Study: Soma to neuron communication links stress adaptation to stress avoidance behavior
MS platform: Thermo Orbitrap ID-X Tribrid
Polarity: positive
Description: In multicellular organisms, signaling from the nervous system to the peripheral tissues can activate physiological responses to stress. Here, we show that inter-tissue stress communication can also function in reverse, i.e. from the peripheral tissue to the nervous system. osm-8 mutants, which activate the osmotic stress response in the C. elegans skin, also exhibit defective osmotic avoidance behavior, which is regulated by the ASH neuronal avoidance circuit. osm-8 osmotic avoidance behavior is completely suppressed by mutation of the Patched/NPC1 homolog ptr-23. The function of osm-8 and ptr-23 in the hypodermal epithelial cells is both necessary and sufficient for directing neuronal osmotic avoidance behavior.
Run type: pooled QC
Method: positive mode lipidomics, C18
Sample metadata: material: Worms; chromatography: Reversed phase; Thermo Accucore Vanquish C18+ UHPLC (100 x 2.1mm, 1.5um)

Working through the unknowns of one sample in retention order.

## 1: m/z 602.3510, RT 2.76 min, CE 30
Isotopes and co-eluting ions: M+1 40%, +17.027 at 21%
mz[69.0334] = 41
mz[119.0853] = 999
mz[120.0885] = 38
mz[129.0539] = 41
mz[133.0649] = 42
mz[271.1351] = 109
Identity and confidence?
Formula candidates: C34H52NO6S+, score 0.79. By mass alone: 119.0853 C9H11+.

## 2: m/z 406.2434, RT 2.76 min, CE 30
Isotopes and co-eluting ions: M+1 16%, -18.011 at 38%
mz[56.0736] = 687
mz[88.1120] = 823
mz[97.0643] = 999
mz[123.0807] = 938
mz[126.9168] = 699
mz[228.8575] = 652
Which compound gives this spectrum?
Ion formula probably C19H36NO8+. This scan alone may not settle the call.

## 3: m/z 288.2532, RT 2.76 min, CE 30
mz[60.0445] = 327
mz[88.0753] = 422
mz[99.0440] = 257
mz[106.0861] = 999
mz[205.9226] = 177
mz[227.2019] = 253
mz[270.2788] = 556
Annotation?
Likely Lauryl diethanolamide, CCCCCCCCCCCC(=O)N(CCO)CCO or a close isomer (C16H33NO3, [M+H]+). Likely class: Fatty Acyls. The spectrum may be mixed.
Ranked candidates for C16H33NO3 [M+H]+: Lauryl diethanolamide, CCCCCCCCCCCC(=O)N(CCO)CCO 74%; other 26%

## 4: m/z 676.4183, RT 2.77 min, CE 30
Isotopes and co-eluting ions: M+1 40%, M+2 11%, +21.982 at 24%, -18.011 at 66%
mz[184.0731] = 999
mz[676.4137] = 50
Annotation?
Ion formula probably C34H63NO10P+. This scan alone may not settle the call.

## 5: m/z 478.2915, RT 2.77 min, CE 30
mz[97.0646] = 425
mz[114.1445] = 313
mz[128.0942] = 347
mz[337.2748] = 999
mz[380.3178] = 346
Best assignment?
The ion is C23H45NO7P+. This scan alone may not settle the call. The spectrum may be mixed.

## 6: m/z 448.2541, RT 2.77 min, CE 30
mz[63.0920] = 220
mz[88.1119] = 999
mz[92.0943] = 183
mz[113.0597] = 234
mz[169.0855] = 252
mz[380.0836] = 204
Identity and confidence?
By mass alone: 113.0597 C6H9O2+, 88.1119 C5H14N+. The spectrum may be mixed.

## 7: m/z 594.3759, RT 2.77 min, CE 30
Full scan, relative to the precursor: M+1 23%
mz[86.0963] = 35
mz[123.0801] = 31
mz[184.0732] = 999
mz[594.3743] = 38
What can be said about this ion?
A weak lead: PC 21:1;O, C29H56NO9P, [M+H]+.

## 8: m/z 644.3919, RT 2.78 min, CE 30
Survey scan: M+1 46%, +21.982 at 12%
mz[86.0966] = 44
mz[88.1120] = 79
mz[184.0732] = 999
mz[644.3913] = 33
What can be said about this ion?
A weak lead: PS 27:2, C33H60NO10P, [M+H-H2O]+. This ion alone may not settle the call.

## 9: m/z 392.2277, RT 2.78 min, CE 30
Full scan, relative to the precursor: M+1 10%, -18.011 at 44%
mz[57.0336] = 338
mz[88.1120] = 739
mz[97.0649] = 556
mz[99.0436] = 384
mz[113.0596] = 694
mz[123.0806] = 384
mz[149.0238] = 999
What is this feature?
Ion formula probably C18H34NO8+.

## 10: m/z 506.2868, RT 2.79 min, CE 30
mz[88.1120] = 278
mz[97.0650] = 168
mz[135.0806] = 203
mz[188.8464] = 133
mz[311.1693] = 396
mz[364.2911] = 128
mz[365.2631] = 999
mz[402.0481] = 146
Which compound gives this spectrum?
By mass alone: 135.0806 C9H11O+, 97.0650 C6H9O+, 88.1120 C5H14N+. The spectrum may be mixed.

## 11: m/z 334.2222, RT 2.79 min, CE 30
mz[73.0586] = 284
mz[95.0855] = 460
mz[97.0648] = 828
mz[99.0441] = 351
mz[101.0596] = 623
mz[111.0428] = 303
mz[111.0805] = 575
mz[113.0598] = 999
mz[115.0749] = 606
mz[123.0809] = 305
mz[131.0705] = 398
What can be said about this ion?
C16H32NO6+; most likely C16H28O6 as [M+NH4]+. No structure assigned. The spectrum may be mixed.

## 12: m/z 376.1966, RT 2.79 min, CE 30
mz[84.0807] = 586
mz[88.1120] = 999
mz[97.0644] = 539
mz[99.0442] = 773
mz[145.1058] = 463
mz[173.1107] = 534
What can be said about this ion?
Ion formula probably C17H30NO8+. This scan alone may not settle the call. The spectrum may be mixed.

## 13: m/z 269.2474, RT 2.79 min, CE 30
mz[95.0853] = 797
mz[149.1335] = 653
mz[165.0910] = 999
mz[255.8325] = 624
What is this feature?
The ion is C17H33O2+. This scan alone may not settle the call. Some main peaks are unassigned, so the spectrum may be mixed. The spectrum may be mixed.

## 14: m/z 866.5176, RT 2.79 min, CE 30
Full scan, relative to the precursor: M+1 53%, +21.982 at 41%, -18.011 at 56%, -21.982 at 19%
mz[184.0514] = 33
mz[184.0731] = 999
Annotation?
Ion formula probably C46H77NO12P+.
Ranked candidates for C46H76NO12P [M+H]+: CCC=CCC(O)C=CC=CC=CC=CC(O)C(O)CCCC(=O)OCC(COP(=O)([O-])OCC[N+](C)(C)C)OC(=O)CCCCCCCCc1oc(CCC)c(C)c1C 22%; CCC=CCC(O)C=CC=CC=CC=CC(O)C(O)CCCC(=O)OC(COC(=O)CCCCCCCCc1oc(CCC)c(C)c1C)COP(=O)([O-])OCC[N+](C)(C)C 20%; other 58%

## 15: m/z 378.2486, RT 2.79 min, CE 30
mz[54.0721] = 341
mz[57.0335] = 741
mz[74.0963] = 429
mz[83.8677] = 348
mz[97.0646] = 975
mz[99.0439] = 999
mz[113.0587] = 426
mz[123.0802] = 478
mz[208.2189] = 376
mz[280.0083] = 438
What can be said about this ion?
Ion formula probably C18H36NO7+. The spectrum may be mixed.
